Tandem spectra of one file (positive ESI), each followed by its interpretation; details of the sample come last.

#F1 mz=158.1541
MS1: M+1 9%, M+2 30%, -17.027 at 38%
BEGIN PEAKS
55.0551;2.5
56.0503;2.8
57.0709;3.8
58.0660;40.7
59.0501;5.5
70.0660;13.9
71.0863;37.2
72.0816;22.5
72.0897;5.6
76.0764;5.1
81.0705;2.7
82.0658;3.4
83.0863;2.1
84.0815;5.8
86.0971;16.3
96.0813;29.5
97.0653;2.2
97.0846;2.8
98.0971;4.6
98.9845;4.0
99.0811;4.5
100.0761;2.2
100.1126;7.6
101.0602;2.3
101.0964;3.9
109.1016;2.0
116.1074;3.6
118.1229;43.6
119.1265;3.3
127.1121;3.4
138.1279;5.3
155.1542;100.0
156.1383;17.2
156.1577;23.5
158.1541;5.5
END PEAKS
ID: Ion C9H20NO+, likely [M+H]+ of C9H19NO; structure open. tR 13.6 min. Collision energy 30.
Fragment ions: 58.0660 = C3H8N+ | 59.0501 = C3H7O+ (loss of C6H13N) | 70.0660 = C4H8N+ (loss of C5H12O) | 71.0863 = C5H11+ (loss of C4H9NO) | 72.0816 = C4H10N+ (loss of C5H10O) | 76.0764 = C3H10NO+ (loss of C6H10) | 84.0815 = C5H10N+ (loss of C4H10O) | 86.0971 = C5H12N+ (loss of C4H8O) | 96.0813 = C6H10N+ (loss of C3H10O) | 98.0971 = C6H12N+ (loss of C3H8O) | 99.0811 = C6H11O+ (loss of C3H9N) | 100.1126 = C6H14N+ (loss of C3H6O) | 118.1229 = C6H16NO+ (loss of C3H4) | 158.1541 = C9H20NO+ (precursor)

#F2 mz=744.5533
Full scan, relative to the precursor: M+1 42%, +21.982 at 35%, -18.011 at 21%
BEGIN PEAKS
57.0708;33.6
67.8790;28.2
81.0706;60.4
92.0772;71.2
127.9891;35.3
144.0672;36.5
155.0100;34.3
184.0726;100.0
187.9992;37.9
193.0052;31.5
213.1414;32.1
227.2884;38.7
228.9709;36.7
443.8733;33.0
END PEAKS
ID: Ion formula probably C41H79NO8P+. tR 13.6 min. Collision energy 30.

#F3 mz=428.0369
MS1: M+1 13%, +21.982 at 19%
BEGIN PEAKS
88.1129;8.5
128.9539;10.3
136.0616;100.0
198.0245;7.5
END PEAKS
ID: Likely Adenosine 3',5'-diphosphate, Nc1ncnc2c1ncn2C1OC(COP(=O)(O)O)C(OP(=O)(O)O)C1O or a close isomer (C10H15N5O10P2, [M+H]+). tR 13.7 min. Collision energy 30.
Chance of each structure for C10H15N5O10P2 [M+H]+: 0.30 Adenosine 5'-diphosphate, Nc1ncnc2c1ncn2C1OC(COP(=O)(O)OP(=O)(O)O)C(O)C1O | 0.06 Adenosine 3',5'-diphosphate, Nc1ncnc2c1ncn2C1OC(COP(=O)(O)O)C(OP(=O)(O)O)C1O | 0.04 adenosine-2'-5'-diphosphate, Nc1ncnc2c1ncn2C1OC(COP(=O)(O)O)C(O)C1OP(=O)(O)O | 0.60 something else

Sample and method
Species: Homo sapiens
Instrument: Thermo Q Exactive Orbitrap
Study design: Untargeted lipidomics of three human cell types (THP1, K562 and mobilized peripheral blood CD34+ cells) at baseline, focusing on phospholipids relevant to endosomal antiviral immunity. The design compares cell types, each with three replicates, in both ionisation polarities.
Genotype: IFITM3 overexpression
Material: cultured cells
Strain: THP1
Run details: group: THP1 Oe-IFITM3; chromatography: Reversed phase; ACQUITY UPLC HSS T3 (150 x 2.1mm,1.8um)
Title: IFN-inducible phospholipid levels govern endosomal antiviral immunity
